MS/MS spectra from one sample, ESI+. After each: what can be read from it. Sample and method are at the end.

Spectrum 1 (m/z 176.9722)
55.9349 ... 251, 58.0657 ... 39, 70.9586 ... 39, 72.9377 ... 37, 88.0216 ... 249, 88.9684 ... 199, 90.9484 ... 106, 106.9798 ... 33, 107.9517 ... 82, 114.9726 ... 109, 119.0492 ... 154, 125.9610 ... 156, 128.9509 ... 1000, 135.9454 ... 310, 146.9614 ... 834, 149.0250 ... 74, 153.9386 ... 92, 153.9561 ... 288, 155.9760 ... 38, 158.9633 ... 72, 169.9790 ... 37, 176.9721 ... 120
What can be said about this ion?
Reads as inorganic or metal-containing ion. (p = 0.80). Retention 4.7 min.

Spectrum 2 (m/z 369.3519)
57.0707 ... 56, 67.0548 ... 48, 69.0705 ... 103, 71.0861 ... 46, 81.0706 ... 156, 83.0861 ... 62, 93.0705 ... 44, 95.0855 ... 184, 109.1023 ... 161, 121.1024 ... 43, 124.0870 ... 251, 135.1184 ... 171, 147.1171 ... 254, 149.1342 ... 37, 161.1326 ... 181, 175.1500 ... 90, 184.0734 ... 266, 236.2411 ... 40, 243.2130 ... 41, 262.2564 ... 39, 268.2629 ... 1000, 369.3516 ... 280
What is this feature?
Fragment formulas: 161.1326 C12H17+, 147.1171 C11H15+, 95.0855 C7H11+. Tentative composition C27H45+. Much of the strong signal is not assigned to this ion. Retention 4.7 min.

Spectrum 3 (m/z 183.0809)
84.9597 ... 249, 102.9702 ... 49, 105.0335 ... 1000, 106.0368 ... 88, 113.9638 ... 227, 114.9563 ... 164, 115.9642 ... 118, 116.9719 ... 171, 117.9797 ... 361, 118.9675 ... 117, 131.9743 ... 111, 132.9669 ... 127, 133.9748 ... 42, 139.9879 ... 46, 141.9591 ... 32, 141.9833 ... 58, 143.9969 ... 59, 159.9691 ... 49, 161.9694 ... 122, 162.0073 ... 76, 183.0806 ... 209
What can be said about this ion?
Losses from the precursor: C6H6 to 105.0335. Likely Benzophenone, O=C(c1ccccc1)c1ccccc1 (C13H10O, [M+H]+). Much of the strong signal is not assigned to this ion. Retention 4.8 min.

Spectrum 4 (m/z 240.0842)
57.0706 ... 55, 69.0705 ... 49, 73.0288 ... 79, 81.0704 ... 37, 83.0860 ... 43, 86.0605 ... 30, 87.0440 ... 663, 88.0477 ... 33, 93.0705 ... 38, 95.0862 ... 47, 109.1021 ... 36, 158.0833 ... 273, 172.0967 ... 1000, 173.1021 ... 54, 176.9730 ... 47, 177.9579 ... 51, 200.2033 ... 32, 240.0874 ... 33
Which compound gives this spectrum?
No confident match or formula. Retention 4.8 min.

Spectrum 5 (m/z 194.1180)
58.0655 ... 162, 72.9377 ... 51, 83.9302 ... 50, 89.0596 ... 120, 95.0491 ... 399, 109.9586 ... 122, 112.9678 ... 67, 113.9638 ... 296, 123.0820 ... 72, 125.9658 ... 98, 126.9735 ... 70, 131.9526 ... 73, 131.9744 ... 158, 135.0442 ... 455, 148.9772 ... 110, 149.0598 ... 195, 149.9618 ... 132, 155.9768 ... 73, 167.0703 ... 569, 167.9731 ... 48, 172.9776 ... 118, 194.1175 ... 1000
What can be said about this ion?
Losses from the precursor: C2H7N to 149.0598, C3H9N to 135.0442. Assigned ions: 135.0442 C8H7O2+, 95.0491 C6H7O+. Likely formula C11H15NO2 ([M+H]+, ion C11H16NO2+). Retention 4.8 min.

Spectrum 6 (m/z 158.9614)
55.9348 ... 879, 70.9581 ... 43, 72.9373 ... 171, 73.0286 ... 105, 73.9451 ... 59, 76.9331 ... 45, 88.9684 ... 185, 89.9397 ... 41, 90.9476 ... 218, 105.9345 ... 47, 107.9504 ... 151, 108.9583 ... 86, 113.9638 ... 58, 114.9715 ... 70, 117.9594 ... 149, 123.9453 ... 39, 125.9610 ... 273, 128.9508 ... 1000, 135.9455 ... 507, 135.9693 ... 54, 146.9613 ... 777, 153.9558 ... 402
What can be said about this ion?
Reads as inorganic or metal-containing ion. (p = 0.80). Retention 4.8 min.

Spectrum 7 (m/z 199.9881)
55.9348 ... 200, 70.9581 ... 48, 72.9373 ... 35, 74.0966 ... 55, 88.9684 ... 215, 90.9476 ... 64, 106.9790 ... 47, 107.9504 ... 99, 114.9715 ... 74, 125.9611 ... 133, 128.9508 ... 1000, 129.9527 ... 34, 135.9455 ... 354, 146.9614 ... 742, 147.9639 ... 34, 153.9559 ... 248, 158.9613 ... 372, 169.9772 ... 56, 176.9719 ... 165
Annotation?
Reads as inorganic or metal-containing ion. (p = 0.80). Retention 4.9 min.

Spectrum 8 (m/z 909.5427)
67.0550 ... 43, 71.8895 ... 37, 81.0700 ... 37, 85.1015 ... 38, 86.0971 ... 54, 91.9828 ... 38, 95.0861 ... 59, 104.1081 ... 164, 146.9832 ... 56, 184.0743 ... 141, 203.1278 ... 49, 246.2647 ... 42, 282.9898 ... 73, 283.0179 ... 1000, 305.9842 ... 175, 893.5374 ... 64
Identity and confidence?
Likely formula C47H83O13P ([M+Na]+, ion C47H83NaO13P+). This scan alone may not settle the call. (p = 0.74). Retention 4.9 min.

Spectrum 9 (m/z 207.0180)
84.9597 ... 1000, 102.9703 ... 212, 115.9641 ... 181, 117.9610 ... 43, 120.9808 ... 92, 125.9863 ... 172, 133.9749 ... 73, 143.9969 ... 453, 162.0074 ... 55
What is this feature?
Reads as inorganic or metal-containing ion. (p = 0.80). Retention 4.9 min.

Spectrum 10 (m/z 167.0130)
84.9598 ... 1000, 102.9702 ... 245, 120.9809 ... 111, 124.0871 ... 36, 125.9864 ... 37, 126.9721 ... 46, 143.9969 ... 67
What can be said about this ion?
Reads as inorganic or metal-containing ion. (p = 0.80). Retention 4.9 min.

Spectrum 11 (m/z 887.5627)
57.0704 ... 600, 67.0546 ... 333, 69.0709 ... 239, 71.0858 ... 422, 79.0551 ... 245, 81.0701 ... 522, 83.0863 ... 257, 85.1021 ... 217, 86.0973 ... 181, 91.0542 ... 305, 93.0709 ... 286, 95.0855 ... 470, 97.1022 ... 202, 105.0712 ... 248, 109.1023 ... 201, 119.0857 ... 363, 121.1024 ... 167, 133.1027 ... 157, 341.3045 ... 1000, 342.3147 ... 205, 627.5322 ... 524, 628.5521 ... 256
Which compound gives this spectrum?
Not annotated. Retention 5.0 min.

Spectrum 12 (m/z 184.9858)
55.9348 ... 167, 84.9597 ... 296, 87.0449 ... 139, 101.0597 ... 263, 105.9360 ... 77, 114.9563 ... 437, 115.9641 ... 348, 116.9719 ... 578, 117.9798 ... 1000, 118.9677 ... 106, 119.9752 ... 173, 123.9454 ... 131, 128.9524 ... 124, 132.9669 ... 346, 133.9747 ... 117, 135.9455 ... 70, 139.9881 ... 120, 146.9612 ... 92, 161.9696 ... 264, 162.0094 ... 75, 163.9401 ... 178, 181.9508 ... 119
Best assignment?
Reads as inorganic or metal-containing ion. This scan alone may not settle the call. (p = 0.78). Retention 5.0 min.

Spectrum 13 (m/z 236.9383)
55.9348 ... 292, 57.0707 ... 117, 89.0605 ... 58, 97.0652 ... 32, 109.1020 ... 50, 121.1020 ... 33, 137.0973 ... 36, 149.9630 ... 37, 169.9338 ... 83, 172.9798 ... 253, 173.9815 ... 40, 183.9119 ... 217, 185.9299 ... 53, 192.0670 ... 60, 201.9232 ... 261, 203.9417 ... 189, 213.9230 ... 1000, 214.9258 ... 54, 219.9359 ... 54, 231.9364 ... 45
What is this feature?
Reads as inorganic or metal-containing ion. (p = 0.80). Retention 5.0 min.

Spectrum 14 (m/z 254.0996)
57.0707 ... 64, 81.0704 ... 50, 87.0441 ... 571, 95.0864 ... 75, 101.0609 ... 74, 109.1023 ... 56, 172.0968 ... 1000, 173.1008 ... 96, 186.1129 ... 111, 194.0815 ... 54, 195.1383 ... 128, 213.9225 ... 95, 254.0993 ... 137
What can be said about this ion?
Tentatively 2-[acetyl(2-acetyloxyethyl)amino]ethyl acetate, CC(=O)OCCN(CCOC(C)=O)C(C)=O (C10H17NO5, [M+Na]+). (p = 0.61). Retention 5.0 min.
Possible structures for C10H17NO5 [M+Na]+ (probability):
- 0.61 2-[acetyl(2-acetyloxyethyl)amino]ethyl acetate, CC(=O)OCCN(CCOC(C)=O)C(C)=O
- 0.39 other

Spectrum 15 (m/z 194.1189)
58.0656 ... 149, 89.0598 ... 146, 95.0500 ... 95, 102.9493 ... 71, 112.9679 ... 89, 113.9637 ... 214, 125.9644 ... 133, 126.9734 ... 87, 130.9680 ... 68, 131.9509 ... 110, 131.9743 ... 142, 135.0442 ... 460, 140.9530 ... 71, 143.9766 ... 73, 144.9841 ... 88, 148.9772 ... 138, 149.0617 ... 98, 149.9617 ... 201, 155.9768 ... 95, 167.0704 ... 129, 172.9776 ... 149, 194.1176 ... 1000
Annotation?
Losses from the precursor: C2H7N to 149.0617. Tentative composition C11H16NO2+. This scan alone may not settle the call. Retention 5.0 min.

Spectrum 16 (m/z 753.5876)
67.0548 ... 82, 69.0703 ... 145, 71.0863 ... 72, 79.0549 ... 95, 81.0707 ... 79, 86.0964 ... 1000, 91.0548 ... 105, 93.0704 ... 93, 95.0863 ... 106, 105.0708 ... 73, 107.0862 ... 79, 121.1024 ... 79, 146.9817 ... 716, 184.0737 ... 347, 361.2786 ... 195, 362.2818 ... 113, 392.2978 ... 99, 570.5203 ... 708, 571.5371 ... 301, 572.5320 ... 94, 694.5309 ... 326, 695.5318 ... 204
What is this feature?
Likely the lipid SM 36:1;O2 (C41H83N2O6P, [M+Na]+). This scan alone may not settle the call. (p = 0.75). Retention 5.0 min.

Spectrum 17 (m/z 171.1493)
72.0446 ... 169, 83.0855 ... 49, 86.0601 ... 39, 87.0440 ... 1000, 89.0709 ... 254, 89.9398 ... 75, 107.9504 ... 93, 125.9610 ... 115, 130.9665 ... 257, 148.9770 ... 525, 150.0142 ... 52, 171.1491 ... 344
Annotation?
Likely formula C9H18N2O ([M+H]+, ion C9H19N2O+). Much of the strong signal is not assigned to this ion. Retention 5.1 min.

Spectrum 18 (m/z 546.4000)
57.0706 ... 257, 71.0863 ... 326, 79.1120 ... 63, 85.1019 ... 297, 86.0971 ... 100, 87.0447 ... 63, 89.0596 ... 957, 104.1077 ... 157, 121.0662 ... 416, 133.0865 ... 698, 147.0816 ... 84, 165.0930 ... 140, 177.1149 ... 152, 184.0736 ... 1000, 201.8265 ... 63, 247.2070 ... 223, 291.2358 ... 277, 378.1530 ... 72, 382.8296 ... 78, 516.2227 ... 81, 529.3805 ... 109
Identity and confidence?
No confident match or formula. Retention 5.1 min.

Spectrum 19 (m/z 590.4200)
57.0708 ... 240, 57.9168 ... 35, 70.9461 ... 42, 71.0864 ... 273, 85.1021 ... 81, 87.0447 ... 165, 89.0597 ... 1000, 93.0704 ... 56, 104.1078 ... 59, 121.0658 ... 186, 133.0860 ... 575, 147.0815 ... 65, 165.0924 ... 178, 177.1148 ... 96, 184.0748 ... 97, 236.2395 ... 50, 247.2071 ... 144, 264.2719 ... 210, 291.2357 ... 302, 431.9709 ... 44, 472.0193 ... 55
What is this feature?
Tentatively CCCCCCCCCc1ccc(OCCOCCOCCOCCOCCOCCOCCOCCO)cc1 or a related isomer (C31H56O9, [M+NH4]+). Class: Phenol ethers. (p = 0.53). Retention 5.1 min.
Possible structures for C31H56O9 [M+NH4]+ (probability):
- 0.42 CCCCCCCCCc1ccc(OCCOCCOCCOCCOCCOCCOCCOCCO)cc1
- 0.07 CCCCCCC(C)(C)c1ccc(OCCOCCOCCOCCOCCOCCOCCOCCO)cc1
- 0.03 CCC(C)CCC(CC)c1ccc(OCCOCCOCCOCCOCCOCCOCCOCCO)cc1
- 0.48 other

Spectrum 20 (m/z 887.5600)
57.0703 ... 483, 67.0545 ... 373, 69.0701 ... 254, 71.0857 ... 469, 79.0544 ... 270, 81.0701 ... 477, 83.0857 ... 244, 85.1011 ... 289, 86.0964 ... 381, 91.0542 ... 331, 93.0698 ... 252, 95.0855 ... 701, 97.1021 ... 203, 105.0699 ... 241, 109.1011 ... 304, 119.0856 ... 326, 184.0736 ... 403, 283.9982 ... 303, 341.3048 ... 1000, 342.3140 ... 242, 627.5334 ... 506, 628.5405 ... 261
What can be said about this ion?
Unassigned. Retention 5.3 min.

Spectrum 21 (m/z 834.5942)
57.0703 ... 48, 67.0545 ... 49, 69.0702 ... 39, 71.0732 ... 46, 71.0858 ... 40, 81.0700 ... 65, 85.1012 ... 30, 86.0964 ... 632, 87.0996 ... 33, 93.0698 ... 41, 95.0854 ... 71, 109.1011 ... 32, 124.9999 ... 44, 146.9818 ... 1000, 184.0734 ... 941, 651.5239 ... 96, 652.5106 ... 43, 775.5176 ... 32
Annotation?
Peaks explained: 184.0734 C5H15NO4P+, 95.0854 C7H11+, 86.0964 C5H12N+, 81.0700 C6H9+, 67.0545 C5H7+, 57.0703 C4H9+. Ion formula C48H85NO8P+; adduct and structure open. Class: Glycerophospholipids. (p = 0.99). Retention 5.7 min.

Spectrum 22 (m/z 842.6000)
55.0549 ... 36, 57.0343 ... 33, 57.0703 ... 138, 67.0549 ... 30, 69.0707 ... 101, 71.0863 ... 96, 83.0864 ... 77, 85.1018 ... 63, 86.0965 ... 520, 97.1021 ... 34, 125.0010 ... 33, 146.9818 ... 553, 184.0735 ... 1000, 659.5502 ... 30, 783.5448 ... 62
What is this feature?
Not annotated. Retention 5.7 min.

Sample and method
MS platform: Q Exactive
Method: C18 RP-UHPLC, positive mode, Q Exactive
Run type: blank
Dataset: ONR HumanStudy
Keywords: Sleep
